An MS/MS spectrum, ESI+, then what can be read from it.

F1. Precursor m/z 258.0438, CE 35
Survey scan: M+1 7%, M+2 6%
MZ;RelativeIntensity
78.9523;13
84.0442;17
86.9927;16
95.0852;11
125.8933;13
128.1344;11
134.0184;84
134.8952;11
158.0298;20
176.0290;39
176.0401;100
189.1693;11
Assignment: Low-mass fragments fit 95.0852 C7H11+, 84.0442 C4H6NO+. Formula: undetermined. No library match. RT = 8.1 min

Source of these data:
Source: Homo sapiens
Acquired on: Thermo Orbitrap Fusion Lumos Tribrid
Run details: time: day 28 after CAR T infusion; treatment: CD19 CAR T cell therapy; clinical group: leukemia, short-term responder to CD19 CAR T therapy; method: HILIC positive; material: bone marrow serum; sample source: Bone marrow serum
Title: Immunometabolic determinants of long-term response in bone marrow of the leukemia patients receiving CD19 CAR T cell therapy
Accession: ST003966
